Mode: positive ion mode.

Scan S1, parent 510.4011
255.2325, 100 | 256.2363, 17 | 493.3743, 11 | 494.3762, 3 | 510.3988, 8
Tentatively CCCCCCCCCCCCCC(=O)OCCOCCOCCOCCOCCOCCO or a related isomer (C26H52O8, [M+NH4]+). Likely class: Fatty Acyls. Estimated probability 0.60. It comes off at 7.0 min.
Structure candidates for C26H52O8 [M+NH4]+, most likely first: CCCCCCCCCCCCCC(=O)OCCOCCOCCOCCOCCOCCO: 60%; none of these: 40%
Peaks: m/z 510.3988 C26H56NO8+ precursor; m/z 493.3743 C26H53O8+; m/z 255.2325 C16H31O2+

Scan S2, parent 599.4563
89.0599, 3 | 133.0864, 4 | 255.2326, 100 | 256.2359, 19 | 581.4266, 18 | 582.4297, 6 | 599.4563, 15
Ion formula probably C31H65O10+. What was isolated is the M+2 isotope of that ion. Estimated probability 0.68. It comes off at 6.9 min.

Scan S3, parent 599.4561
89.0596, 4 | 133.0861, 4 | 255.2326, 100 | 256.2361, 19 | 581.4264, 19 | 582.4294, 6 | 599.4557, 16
Ion formula probably C31H65O10+. What was isolated is the M+2 isotope of that ion. Estimated probability 0.64. It comes off at 6.9 min.

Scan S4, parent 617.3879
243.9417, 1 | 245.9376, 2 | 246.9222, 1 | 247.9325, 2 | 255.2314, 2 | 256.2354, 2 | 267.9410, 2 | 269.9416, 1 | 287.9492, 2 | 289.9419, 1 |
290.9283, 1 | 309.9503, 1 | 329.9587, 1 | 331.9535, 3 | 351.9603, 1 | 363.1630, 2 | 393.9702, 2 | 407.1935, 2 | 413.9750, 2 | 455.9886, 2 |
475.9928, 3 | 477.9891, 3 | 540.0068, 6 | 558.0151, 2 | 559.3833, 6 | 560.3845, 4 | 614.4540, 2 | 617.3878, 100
Ion formula probably C30H58NaO11+. A better scan would help confirm this. It comes off at 6.9 min.

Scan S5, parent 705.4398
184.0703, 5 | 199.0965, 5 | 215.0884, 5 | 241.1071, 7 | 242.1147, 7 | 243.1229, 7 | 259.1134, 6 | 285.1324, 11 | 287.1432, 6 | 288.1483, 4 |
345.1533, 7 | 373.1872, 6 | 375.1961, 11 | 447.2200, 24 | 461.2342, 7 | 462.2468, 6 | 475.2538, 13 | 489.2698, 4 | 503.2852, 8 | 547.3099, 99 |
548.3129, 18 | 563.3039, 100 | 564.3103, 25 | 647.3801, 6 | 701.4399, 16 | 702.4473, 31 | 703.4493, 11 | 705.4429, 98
C34H66NaO13+; most likely C34H66O13 as [M+Na]+. No structure assigned. Estimated probability 0.79. It comes off at 7.0 min.
Peaks: m/z 705.4429 C34H66NaO13+ precursor; m/z 563.3039 C25H48NaO12+; m/z 547.3099 C25H48NaO11+; m/z 461.2342 C20H38NaO10+; m/z 447.2200 C19H36NaO10+; m/z 373.1872 C18H29O8+; m/z 287.1432 C21H19O+; m/z 285.1324 C14H21O6+; m/z 259.1134 C10H20NaO6+; m/z 243.1229 C12H19O5+; m/z 241.1071 C12H17O5+; m/z 215.0884 C8H16NaO5+; m/z 199.0965 C10H15O4+

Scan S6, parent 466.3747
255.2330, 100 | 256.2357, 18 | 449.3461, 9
Ion formula probably C24H52NO7+. A better scan would help confirm this. Estimated probability 0.76. It comes off at 7.0 min.
Peaks: m/z 449.3461 C24H49O7+; m/z 255.2330 C16H31O2+

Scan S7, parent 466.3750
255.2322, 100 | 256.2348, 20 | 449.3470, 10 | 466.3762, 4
Tentatively CCCCCCCCCCCCCC(=O)OCCOCCOCCOCCOCCO or a related isomer (C24H48O7, [M+NH4]+). Estimated probability 0.67. It comes off at 7.0 min.
Structure candidates for C24H48O7 [M+NH4]+, most likely first: CCCCCCCCCCCCCC(=O)OCCOCCOCCOCCOCCO: 67%; none of these: 33%
Peaks: m/z 466.3762 C24H52NO7+ precursor; m/z 449.3470 C24H49O7+; m/z 255.2322 C16H31O2+

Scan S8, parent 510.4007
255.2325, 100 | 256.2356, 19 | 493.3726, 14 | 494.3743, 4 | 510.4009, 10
Tentatively CCCCCCCCCCCCCC(=O)OCCOCCOCCOCCOCCOCCO or a related isomer (C26H52O8, [M+NH4]+). Likely class: Fatty Acyls. Estimated probability 0.60. It comes off at 6.9 min.
Structure candidates for C26H52O8 [M+NH4]+, most likely first: CCCCCCCCCCCCCC(=O)OCCOCCOCCOCCOCCOCCO: 60%; none of these: 40%
Peaks: m/z 510.4009 C26H56NO8+ precursor; m/z 493.3726 C26H53O8+; m/z 255.2325 C16H31O2+

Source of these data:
Source: Homo sapiens
MS platform: maXis
Study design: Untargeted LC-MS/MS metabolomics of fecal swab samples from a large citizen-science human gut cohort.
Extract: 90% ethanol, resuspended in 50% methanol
Clinical group: unhealthy (not otherwise specified)
Material: feces
Project: AmericanGut3K dataset
MassIVE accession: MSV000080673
